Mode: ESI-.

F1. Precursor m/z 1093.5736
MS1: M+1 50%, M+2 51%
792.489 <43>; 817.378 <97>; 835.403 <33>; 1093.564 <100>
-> Best ion formula, uncertain: C52H91N2O18P2-. Another ion of the same compound would help confirm this. Elutes at 3.8 min. Collision energy 30.

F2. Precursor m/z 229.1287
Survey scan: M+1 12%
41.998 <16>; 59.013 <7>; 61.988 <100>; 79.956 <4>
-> Formula candidates: C9H17N4O3- (score 0.10, explains 73%). Elutes at 3.8 min. Collision energy 30.

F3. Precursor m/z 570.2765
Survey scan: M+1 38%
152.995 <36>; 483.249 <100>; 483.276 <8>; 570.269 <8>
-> Probably LPS 22:5, C28H46NO9P, as [M-H]-. Elutes at 3.8 min. Collision energy 30.
Peak formulas, by exact mass: 152.995: C3H6O5P-; 483.249: C25H40O7P-

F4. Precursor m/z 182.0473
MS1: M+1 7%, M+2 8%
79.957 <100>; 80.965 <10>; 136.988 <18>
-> C5H12NO4S-; most likely C5H13NO4S as [M-H]-. No structure assigned. A better scan would help confirm this. Elutes at 3.8 min. Collision energy 30.
Candidates for C5H13NO4S [M-H]-, with the chance of each: CN(C)C(O)CCS(=O)(=O)O (in silico) (13%); none of these (87%)
Peak formulas, by exact mass: 80.965: HO3S-

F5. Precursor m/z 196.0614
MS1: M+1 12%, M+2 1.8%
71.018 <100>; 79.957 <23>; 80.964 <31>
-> Best ion formula, uncertain: C9H10NO4-. Some main peaks are unassigned, so the spectrum may be mixed. Elutes at 3.8 min. Collision energy 30.

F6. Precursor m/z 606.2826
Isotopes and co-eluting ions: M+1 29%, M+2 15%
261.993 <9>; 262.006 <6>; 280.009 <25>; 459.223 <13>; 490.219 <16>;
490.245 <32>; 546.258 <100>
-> Formula candidates: C31H45NO9P- (score 0.34, explains 100%). Mass differences fit C2H4O2 to 546.258. Elutes at 3.8 min. Collision energy 30.

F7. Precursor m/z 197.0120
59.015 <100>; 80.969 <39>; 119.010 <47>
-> Best ion formula, uncertain: C5H9O6S-. Elutes at 3.8 min. Collision energy 30.
Peak formulas, by exact mass: 59.015: C2H3O2-

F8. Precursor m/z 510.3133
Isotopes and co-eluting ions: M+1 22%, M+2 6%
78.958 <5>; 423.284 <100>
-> Composition C24H49NO8P-; not identified further. Elutes at 3.9 min. Collision energy 30.

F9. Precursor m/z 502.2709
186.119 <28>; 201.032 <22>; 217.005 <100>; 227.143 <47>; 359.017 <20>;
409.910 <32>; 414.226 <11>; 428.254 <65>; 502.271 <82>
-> Formula candidates: C28H41NO5P- (score 0.13, explains 79%). The spectrum may be mixed. Elutes at 3.9 min. Collision energy 30.

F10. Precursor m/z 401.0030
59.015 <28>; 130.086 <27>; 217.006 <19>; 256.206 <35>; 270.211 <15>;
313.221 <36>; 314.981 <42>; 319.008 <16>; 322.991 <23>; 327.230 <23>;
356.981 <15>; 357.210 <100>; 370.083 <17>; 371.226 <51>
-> By mass alone: 59.015 C2H3O2-. The spectrum may be mixed. Elutes at 3.9 min. Collision energy 30.

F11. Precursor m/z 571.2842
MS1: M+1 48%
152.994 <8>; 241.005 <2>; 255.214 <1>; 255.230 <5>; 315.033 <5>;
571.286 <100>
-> Probably LPI 16:0, C25H49O12P, as [M-H]-. Elutes at 4.0 min. Collision energy 30.
Peak formulas, by exact mass: 152.994: C3H6O5P-; 255.214: C19H27-; 255.230: C16H31O2-; 571.286: C25H48O12P- (precursor)

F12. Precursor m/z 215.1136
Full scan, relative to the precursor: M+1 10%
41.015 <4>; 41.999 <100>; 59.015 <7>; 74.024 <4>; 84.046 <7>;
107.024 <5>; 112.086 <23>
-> Formula candidates: C8H15N4O3- (score 0.81, explains 85%). If right, neutral C8H16N4O3, [M-H]-. Assuming C8H15N4O3-: fragments: 112.086 C5H10N3-, 107.024 C5H3N2O-, 84.046 C4H6NO-, 74.024 C2H4NO2-, 59.015 C2H3O2-, 41.999 CNO-. Elutes at 4.0 min. Collision energy 30.

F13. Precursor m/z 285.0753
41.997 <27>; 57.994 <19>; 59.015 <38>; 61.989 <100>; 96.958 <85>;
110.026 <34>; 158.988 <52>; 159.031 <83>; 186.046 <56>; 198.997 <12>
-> Formula candidates: C11H14ClN4O3- (score 0.10, explains 95%). By mass alone: 59.015 C2H3O2-. Elutes at 4.0 min. Collision energy 30.

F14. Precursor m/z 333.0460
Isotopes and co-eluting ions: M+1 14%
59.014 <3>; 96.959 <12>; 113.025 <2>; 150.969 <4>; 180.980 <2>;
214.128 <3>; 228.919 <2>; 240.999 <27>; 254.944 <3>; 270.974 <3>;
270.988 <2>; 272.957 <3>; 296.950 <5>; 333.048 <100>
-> Formula candidates: C13H17O6S2- (score 0.15, explains 61%). By mass alone: 113.025 C5H5O3-, 59.014 C2H3O2-. Elutes at 4.0 min. Collision energy 30.

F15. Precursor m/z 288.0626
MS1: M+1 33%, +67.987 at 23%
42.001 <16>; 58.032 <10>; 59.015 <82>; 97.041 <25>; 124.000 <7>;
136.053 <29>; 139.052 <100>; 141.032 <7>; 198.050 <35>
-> Formula candidates: C13H10N3O5- (score 0.45, explains 80%). By mass alone: 97.041 C4H5N2O-, 59.015 C2H3O2-. Elutes at 4.0 min. Collision energy 30.

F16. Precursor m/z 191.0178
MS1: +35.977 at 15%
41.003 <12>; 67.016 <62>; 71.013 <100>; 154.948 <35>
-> Best ion formula, uncertain: C6H7O7-. Elutes at 4.0 min. Collision energy 30.
Candidates for C6H8O7 [M-H]-, with the chance of each: O=C(O)C(=O)C(=O)C(O)C(O)CO (32%); none of these (68%)
Peak formulas, by exact mass: 41.003: C2HO-; 71.013: C3H3O2-

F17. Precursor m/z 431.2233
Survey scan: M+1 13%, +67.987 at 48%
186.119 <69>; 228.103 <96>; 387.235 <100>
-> Composition C22H31N4O5-; not identified further. A better scan would help confirm this. Elutes at 4.1 min. Collision energy 30.

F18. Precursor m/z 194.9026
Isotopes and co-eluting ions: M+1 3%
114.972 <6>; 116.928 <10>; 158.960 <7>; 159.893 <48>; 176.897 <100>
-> Reads as inorganic or metal-containing ion. Elutes at 4.1 min. Collision energy 30.

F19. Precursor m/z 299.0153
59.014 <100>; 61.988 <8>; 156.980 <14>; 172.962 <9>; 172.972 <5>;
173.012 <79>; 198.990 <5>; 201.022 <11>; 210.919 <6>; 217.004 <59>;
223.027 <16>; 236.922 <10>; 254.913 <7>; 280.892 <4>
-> Formula candidates: C11H11N2O4S2- (score 0.52, explains 80%). If right, neutral C11H12N2O4S2, [M-H]-. Assuming C11H11N2O4S2-: main product ions: 201.022 C8H9O4S-, 198.990 C8H7O2S2-, 172.972 C6H5O2S2-, 156.980 C6H5OS2-, 59.014 C2H3O2-. Elutes at 4.1 min. Collision energy 30.

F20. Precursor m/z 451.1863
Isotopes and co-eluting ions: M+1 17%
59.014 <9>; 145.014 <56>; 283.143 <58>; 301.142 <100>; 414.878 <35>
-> Formula candidates: C25H27N2O6- (score 0.11, explains 83%). By mass alone: 59.014 C2H3O2-. Elutes at 4.2 min. Collision energy 30.

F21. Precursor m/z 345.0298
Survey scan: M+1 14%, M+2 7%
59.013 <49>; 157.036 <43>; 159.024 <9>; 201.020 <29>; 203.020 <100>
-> Formula candidates: C13H15O7P2- (score 0.48, explains 100%); C14H9N4O5S- (score 0.23, explains 100%). By mass alone: 59.013 C2H3O2-. Elutes at 4.2 min. Collision energy 30.

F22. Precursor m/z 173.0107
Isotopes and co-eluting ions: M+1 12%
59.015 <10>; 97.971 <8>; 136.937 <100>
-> Best ion formula, uncertain: C6H5O6-. Another ion of the same compound would help confirm this. Some main peaks are unassigned, so the spectrum may be mixed. Elutes at 4.2 min. Collision energy 30.

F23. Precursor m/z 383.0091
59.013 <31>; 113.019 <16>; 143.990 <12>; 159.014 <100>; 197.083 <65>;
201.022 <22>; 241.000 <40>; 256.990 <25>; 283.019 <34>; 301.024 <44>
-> Formula candidates: C15H12ClN2O6S- (score 0.09, explains 100%). By mass alone: 59.013 C2H3O2-. The spectrum may be mixed. Elutes at 4.3 min. Collision energy 30.

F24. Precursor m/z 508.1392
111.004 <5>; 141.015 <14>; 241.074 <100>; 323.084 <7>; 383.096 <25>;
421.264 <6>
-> Formula candidates: C20H31NO10PS- (score 0.09, explains 87%). Elutes at 4.3 min. Collision energy 30.

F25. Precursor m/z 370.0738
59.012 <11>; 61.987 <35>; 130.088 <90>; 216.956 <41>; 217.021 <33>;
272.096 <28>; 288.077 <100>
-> Mass differences fit H3PO4 to 272.096. By mass alone: 59.012 C2H3O2-. Elutes at 4.3 min. Collision energy 30.

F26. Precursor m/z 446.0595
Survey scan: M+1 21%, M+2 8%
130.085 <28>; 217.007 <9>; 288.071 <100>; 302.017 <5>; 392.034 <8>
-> Formula candidates: C15H17N3O11P- (score 0.23, explains 100%). Elutes at 4.3 min. Collision energy 30.

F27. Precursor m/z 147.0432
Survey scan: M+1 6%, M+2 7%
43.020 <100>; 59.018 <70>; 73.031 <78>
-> Best ion formula, uncertain: C9H7O2-. A better scan would help confirm this. Some main peaks are unassigned, so the spectrum may be mixed. Elutes at 4.3 min. Collision energy 30.

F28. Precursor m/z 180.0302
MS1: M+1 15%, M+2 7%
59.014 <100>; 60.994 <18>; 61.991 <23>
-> Best ion formula, uncertain: C8H6NO4-. Elutes at 4.4 min. Collision energy 30.
Peak formulas, by exact mass: 59.014: C2H3O2-; 60.994: CHO3-

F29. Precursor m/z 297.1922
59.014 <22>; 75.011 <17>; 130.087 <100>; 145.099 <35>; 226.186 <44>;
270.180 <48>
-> Mass differences fit HCN to 270.180. By mass alone: 59.014 C2H3O2-. Elutes at 4.4 min. Collision energy 30.

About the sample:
Acquired on: ABI Sciex 6600 TripleTOF
Preparation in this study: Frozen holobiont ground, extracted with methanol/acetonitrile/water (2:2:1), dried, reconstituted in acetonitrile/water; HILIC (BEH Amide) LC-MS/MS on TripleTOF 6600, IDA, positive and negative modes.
Run type: pooled QC
Method: HILIC, negative mode
Sample: material: Holobiont; sample source: holobiont; chromatography: HILIC; ACQUITY UPLC BEH Amide (100 x 2.1mm,1.7um)
Project: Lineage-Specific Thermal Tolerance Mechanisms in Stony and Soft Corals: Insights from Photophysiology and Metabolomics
